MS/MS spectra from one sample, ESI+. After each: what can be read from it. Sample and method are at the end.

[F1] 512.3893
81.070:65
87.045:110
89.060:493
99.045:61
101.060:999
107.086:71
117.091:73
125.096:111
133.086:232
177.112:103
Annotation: Small ions: 117.091 C6H13O2+, 107.086 C8H11+, 101.060 C5H9O2+, 99.045 C5H7O2+, 89.060 C4H9O2+, 87.045 C4H7O2+, 81.070 C6H9+. Possible markers: 89.060 (polyethylene glycol unit). Retention 263 s.

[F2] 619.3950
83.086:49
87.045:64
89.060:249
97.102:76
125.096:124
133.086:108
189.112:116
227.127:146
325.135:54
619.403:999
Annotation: Tentative formulas, best first: C34H55N2O8+ (score 0.34, explains 96%). Small ions: 97.102 C7H13+, 89.060 C4H9O2+, 87.045 C4H7O2+, 83.086 C6H11+. Possible markers: 89.060 (polyethylene glycol unit). Retention 281 s.

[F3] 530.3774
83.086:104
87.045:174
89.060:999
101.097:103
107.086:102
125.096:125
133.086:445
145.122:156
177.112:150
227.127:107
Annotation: Small ions: 107.086 C8H11+, 101.097 C6H13O+, 89.060 C4H9O2+, 87.045 C4H7O2+, 83.086 C6H11+. Possible markers: 89.060 (polyethylene glycol unit). Retention 270 s.

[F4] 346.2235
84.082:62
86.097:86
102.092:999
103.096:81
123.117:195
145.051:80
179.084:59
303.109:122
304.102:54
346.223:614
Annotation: Ion C17H32NO6+, likely [M+H]+ of C17H31NO6; structure open. This scan alone may not settle the call. Confidence 0.91. Retention 37 s.
Peak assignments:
  346.223 C17H32NO6+ precursor
  123.117 C9H15+
  102.092 C5H12NO+
  86.097 C5H12N+
Possible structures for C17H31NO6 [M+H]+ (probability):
  CC1(C)CC(O)CC(C)(C)N1CCOC(=O)CCC(=O)OCCO (in silico), p=0.15
  COC(=O)CC(OCCN1C(C)(C)CC(O)CC1(C)C)C(=O)OC, p=0.04
  something else, p=0.81

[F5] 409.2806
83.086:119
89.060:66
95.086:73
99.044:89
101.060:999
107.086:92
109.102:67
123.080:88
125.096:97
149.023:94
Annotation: Tentative formulas, best first: C20H41O8+ (score 0.49, explains 92%); C21H37N4O4+ (score 0.10, explains 92%). Small ions: 123.080 C8H11O+, 109.102 C8H13+, 107.086 C8H11+, 101.060 C5H9O2+, 99.044 C5H7O2+, 95.086 C7H11+, 89.060 C4H9O2+, 83.086 C6H11+. Retention 244 s.

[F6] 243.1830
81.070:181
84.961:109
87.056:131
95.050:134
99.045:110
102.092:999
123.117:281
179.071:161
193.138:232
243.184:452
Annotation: Small ions: 123.117 C9H15+, 102.092 C5H12NO+, 87.056 C3H7N2O+, 81.070 C6H9+. Retention 45 s.

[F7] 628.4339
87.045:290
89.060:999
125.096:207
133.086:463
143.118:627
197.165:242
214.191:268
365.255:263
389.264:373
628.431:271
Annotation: Small ions: 89.060 C4H9O2+, 87.045 C4H7O2+. Possible markers: 89.060 (polyethylene glycol unit). Retention 263 s.

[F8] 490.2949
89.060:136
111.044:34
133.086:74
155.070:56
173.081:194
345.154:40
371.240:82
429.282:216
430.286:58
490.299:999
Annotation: Tentative formulas, best first: C23H44N3O6S+ (score 0.18, explains 96%). Small ions: 111.044 C6H7O2+, 89.060 C4H9O2+. Possible markers: 89.060 (polyethylene glycol unit). Retention 221 s.

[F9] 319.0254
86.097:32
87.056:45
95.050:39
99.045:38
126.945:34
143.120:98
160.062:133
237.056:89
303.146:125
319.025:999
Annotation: No annotation. Retention 61 s.

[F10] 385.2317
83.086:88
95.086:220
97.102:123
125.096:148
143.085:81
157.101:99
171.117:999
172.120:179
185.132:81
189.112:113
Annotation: Tentative formulas, best first: C19H33N2O6+ (score 0.13, explains 96%). Small ions: 171.117 C13H15+, 157.101 C12H13+, 143.085 C11H11+, 97.102 C7H13+, 95.086 C7H11+, 83.086 C6H11+. Retention 297 s.

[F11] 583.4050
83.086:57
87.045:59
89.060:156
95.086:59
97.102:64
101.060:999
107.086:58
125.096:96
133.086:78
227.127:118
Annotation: Tentative composition C29H59O11+. This ion alone may not settle the call. Confidence 0.69. Retention 299 s.
Peak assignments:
  227.127 C12H19O4+
  107.086 C8H11+
  101.060 C5H9O2+
  97.102 C7H13+
  95.086 C7H11+
  89.060 C4H9O2+
  87.045 C4H7O2+
  83.086 C6H11+

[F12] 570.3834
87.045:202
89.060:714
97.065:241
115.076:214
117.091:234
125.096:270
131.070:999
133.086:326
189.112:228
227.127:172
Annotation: Tentative composition C27H56NO11+. Confidence 0.64. Retention 265 s.
Peak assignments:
  227.127 C12H19O4+
  189.112 C9H17O4+
  131.070 C6H11O3+
  117.091 C6H13O2+
  115.076 C6H11O2+
  97.065 C6H9O+
  89.060 C4H9O2+
  87.045 C4H7O2+

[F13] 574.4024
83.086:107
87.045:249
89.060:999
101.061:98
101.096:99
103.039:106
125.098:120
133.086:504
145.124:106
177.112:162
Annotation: Small ions: 103.039 C4H7O3+, 101.096 C6H13O+, 89.060 C4H9O2+, 87.045 C4H7O2+, 83.086 C6H11+. Possible markers: 89.060 (polyethylene glycol unit). Retention 248 s.

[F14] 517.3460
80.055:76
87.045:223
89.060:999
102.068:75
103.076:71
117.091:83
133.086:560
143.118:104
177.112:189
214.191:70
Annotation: Small ions: 117.091 C6H13O2+, 103.076 C5H11O2+, 89.060 C4H9O2+, 87.045 C4H7O2+. Possible markers: 89.060 (polyethylene glycol unit). Retention 206 s.

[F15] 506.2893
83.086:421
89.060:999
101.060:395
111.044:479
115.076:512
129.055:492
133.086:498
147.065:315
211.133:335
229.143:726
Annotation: Small ions: 129.055 C6H9O3+, 115.076 C6H11O2+, 111.044 C6H7O2+, 101.060 C5H9O2+, 89.060 C4H9O2+, 83.086 C6H11+. Possible markers: 89.060 (polyethylene glycol unit). Retention 278 s.

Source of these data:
Listed for the study as a whole: Homo sapiens, environmental samples
Instrument: Orbitrap (Q-Exactive)
Study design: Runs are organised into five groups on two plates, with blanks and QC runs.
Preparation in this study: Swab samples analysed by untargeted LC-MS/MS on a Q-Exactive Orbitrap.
Sample: material: swab
